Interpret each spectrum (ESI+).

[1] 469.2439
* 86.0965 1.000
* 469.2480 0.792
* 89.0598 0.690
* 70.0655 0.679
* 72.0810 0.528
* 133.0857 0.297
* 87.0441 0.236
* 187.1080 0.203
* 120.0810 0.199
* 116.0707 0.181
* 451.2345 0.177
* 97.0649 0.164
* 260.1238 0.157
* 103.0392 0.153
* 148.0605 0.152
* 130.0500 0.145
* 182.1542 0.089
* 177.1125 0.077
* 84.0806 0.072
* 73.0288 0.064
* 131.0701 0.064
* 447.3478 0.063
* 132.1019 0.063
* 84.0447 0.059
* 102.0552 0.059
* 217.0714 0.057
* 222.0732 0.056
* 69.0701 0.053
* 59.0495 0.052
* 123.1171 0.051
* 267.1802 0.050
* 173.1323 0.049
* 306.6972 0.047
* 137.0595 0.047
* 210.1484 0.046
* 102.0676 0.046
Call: Losses from the precursor: H2O to 451.2345. Fragments with one fitting formula: 130.0500 C5H8NO3+, 123.1171 C9H15+, 120.0810 C8H10N+, 116.0707 C5H10NO2+, 103.0392 C4H7O3+, 102.0552 C4H8NO2+, 97.0649 C6H9O+, 89.0598 C4H9O2+, 87.0441 C4H7O2+, 86.0965 C5H12N+, 84.0806 C5H10N+, 84.0447 C4H6NO+, 73.0288 C3H5O2+, 72.0810 C4H10N+, 70.0655 C4H8N+, 69.0701 C5H9+, 59.0495 C3H7O+. Often a marker: 120.0810 (phenylalanine immonium), 89.0598 (polyethylene glycol unit), 86.0965 (leucine or isoleucine immonium); isomers are possible. Tentative formulas, best first: C25H33N4O5+ (100% of fragment height). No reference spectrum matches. Elutes at 160 s.

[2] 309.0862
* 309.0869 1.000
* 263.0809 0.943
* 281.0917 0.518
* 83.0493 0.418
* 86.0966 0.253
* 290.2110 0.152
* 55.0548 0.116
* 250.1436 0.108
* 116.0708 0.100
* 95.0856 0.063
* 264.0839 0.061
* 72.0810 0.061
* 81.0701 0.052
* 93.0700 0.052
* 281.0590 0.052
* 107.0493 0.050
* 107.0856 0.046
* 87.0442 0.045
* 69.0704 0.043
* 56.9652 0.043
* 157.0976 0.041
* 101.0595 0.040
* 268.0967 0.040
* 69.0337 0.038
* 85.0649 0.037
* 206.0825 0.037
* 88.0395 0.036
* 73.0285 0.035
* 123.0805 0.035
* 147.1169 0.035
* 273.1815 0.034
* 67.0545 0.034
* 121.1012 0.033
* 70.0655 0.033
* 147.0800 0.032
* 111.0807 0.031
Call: Tentatively Flazin, O=C(O)c1cc2c([nH]c3ccccc32)c(-c2ccc(CO)o2)n1 (C17H12N2O4, [M+H]+). A better scan would help confirm this. Confidence 0.65. Elutes at 164 s.
Annotated peaks: m/z 309.0869 precursor | m/z 281.0917 C16H13N2O3+ (loss of CO) | m/z 263.0809 C16H11N2O2+ (loss of CH2O2) | m/z 107.0493 C7H7O+ | m/z 83.0493 C5H7O+ | m/z 69.0337 C4H5O+
Candidates for C17H12N2O4 [M+H]+, with the chance of each: Flazin, O=C(O)c1cc2c([nH]c3ccccc32)c(-c2ccc(CO)o2)n1: 0.65 | something else: 0.35

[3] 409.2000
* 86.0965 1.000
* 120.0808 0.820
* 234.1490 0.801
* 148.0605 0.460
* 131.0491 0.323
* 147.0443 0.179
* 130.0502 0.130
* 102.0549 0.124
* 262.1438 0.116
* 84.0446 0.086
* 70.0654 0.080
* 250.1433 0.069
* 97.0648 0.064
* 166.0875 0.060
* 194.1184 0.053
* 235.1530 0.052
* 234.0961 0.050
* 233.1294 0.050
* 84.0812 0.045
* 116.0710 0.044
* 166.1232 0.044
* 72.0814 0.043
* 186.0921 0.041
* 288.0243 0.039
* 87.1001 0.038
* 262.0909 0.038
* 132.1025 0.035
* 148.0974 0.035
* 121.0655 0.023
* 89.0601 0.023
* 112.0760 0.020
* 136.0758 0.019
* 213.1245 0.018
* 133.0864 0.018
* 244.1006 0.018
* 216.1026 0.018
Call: Fragments with one fitting formula: 130.0502 C5H8NO3+, 120.0808 C8H10N+, 102.0549 C4H8NO2+, 86.0965 C5H12N+, 84.0446 C4H6NO+, 70.0654 C4H8N+. Often a marker: 120.0808 (phenylalanine immonium), 86.0965 (leucine or isoleucine immonium); isomers are possible. Tentative formulas, best first: C17H33N2O7S+ (94% of fragment height). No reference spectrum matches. Elutes at 165 s.

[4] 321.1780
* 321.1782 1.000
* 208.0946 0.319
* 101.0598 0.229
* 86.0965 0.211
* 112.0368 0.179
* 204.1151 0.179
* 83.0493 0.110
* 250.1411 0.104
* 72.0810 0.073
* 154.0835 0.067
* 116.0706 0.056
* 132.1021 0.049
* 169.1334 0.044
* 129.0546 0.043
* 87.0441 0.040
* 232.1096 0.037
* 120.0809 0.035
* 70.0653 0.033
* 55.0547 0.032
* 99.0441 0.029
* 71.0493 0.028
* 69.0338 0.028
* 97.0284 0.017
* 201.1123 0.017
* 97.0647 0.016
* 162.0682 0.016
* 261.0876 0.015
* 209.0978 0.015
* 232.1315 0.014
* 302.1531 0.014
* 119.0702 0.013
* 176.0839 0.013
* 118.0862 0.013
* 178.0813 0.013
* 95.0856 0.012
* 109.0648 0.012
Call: Best ion formula, uncertain: C15H26N2NaO4+. Class: Carboxylic acids and derivatives. Confidence 0.79. Elutes at 166 s.
Annotated peaks: m/z 321.1782 precursor | m/z 250.1411 C12H21NNaO3+ (loss of C3H5NO) | m/z 232.1315 C12H19NNaO2+ (loss of C3H7NO2) | m/z 208.0946 C9H15NNaO3+ | m/z 204.1151 C13H16O2+• | m/z 201.1123 C10H17O4+ | m/z 169.1334 C9H17N2O+ | m/z 154.0835 C6H13NNaO2+ | m/z 132.1021 C6H14NO2+ | m/z 129.0546 C6H9O3+ | m/z 120.0809 C8H10N+ | m/z 119.0702 C5H11O3+ | m/z 118.0862 C5H12NO2+ | m/z 116.0706 C5H10NO2+ | m/z 112.0368 C3H7NNaO2+ | m/z 101.0598 C5H9O2+ | m/z 99.0441 C5H7O2+ | m/z 97.0647 C6H9O+ | m/z 97.0284 C5H5O2+ | m/z 87.0441 C4H7O2+ | m/z 86.0965 C5H12N+ | m/z 83.0493 C5H7O+ | m/z 72.0810 C4H10N+ | m/z 71.0493 C4H7O+ | m/z 70.0653 C4H8N+ | m/z 69.0338 C4H5O+ | m/z 55.0547 C4H7+

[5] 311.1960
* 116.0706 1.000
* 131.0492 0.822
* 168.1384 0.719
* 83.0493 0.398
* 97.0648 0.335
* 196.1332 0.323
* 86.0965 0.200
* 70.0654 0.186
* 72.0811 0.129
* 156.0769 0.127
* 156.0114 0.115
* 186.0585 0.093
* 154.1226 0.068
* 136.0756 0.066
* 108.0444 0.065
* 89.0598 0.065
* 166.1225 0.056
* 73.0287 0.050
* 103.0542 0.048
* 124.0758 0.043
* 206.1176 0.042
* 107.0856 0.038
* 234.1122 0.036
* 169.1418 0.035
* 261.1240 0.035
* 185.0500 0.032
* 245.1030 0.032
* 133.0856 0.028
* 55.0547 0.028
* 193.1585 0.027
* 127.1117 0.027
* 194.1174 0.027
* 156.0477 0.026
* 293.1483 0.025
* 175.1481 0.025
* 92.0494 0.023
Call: Best ion formula, uncertain: C16H27N2O4+. Class: Carboxylic acids and derivatives. Confidence 0.64. Elutes at 166 s.
Annotated peaks: m/z 206.1176 C12H16NO2+ | m/z 196.1332 C11H18NO2+ | m/z 168.1384 C10H18NO+ | m/z 166.1225 C10H16NO+ | m/z 154.1226 C9H16NO+ | m/z 136.0756 C8H10NO+ | m/z 131.0492 C9H7O+ | m/z 124.0758 C7H10NO+ | m/z 116.0706 C5H10NO2+ | m/z 108.0444 C6H6NO+ | m/z 103.0542 C8H7+ | m/z 97.0648 C6H9O+ | m/z 86.0965 C5H12N+ | m/z 83.0493 C5H7O+ | m/z 73.0287 C3H5O2+ | m/z 72.0811 C4H10N+ | m/z 70.0654 C4H8N+

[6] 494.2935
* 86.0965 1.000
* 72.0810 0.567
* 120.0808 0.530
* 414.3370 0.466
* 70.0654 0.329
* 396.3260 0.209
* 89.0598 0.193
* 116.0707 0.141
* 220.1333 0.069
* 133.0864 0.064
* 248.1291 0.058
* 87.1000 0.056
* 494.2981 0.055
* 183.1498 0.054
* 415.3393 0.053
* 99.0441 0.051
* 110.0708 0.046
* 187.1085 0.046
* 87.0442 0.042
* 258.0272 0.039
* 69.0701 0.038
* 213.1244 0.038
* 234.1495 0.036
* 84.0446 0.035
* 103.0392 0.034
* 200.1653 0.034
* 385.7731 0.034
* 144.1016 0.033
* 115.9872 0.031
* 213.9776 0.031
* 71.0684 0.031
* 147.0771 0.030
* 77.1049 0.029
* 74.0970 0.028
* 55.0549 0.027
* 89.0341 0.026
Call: Best ion formula, uncertain: C27H44NO5S+. A better scan would help confirm this. Confidence 0.73. Elutes at 166 s.
Annotated peaks: m/z 494.2981 precursor | m/z 414.3370 C27H44NO2+ (loss of SO3) | m/z 396.3260 C27H42NO+ (loss of H2O4S) | m/z 248.1291 C14H18NO3+ | m/z 220.1333 C13H18NO2+ | m/z 120.0808 C8H10N+ | m/z 116.0707 C5H10NO2+ | m/z 99.0441 C5H7O2+ | m/z 87.0442 C4H7O2+ | m/z 86.0965 C5H12N+ | m/z 72.0810 C4H10N+ | m/z 70.0654 C4H8N+

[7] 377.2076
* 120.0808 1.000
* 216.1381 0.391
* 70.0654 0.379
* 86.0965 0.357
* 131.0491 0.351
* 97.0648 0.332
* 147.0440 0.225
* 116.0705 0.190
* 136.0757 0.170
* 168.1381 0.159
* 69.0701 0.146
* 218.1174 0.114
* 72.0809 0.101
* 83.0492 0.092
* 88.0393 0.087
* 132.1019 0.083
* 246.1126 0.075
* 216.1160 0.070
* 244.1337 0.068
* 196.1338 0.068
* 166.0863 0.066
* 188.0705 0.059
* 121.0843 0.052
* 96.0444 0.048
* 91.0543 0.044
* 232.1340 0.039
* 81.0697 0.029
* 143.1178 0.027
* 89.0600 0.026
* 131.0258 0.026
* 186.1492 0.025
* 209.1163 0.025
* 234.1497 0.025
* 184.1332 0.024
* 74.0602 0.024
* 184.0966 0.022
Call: Fragments with one fitting formula: 120.0808 C8H10N+, 116.0705 C5H10NO2+, 88.0393 C3H6NO2+, 86.0965 C5H12N+, 83.0492 C5H7O+, 72.0809 C4H10N+, 70.0654 C4H8N+, 69.0701 C5H9+. Often a marker: 120.0808 (phenylalanine immonium), 86.0965 (leucine or isoleucine immonium), 70.0654 (proline immonium); isomers are possible. Tentative formulas, best first: C20H29N2O5+ (97% of fragment height). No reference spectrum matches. Elutes at 167 s.

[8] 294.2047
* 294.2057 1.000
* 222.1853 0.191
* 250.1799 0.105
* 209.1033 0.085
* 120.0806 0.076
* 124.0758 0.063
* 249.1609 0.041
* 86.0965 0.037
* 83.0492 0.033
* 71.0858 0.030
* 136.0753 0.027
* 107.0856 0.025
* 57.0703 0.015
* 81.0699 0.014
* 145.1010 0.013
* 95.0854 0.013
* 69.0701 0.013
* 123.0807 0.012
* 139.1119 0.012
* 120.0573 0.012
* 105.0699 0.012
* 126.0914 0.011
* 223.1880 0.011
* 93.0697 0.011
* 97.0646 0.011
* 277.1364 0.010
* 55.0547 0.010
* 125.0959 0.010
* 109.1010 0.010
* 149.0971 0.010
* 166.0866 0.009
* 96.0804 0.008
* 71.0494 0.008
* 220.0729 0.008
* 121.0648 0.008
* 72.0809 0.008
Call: Ion formula C17H28NO3+; adduct and structure open. A better scan would help confirm this. Confidence 0.92. Elutes at 169 s.
Annotated peaks: m/z 294.2057 precursor | m/z 250.1799 C15H24NO2+ (loss of C2H4O) | m/z 222.1853 C14H24NO+ (loss of C3H4O2) | m/z 166.0866 C9H12NO2+ | m/z 149.0971 C10H13O+ | m/z 145.1010 C11H13+ | m/z 139.1119 C9H15O+ | m/z 136.0753 C8H10NO+ | m/z 126.0914 C7H12NO+ | m/z 125.0959 C8H13O+ | m/z 124.0758 C7H10NO+ | m/z 123.0807 C8H11O+ | m/z 121.0648 C8H9O+ | m/z 120.0806 C8H10N+ | m/z 109.1010 C8H13+ | m/z 107.0856 C8H11+ | m/z 105.0699 C8H9+ | m/z 97.0646 C6H9O+ | m/z 96.0804 C6H10N+ | m/z 95.0854 C7H11+ | m/z 93.0697 C7H9+ | m/z 86.0965 C5H12N+ | m/z 83.0492 C5H7O+ | m/z 81.0699 C6H9+ | m/z 72.0809 C4H10N+ | m/z 71.0858 C5H11+ | m/z 71.0494 C4H7O+ | m/z 69.0701 C5H9+ | m/z 57.0703 C4H9+ | m/z 55.0547 C4H7+

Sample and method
Source given for the study: environmental samples
Instrument: Q Exactive
Preparation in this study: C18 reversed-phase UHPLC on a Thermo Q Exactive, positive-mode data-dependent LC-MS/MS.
Sample metadata: method: C18 reversed-phase UHPLC, Q Exactive, positive mode
Dataset: EMP 500 Metabolomics
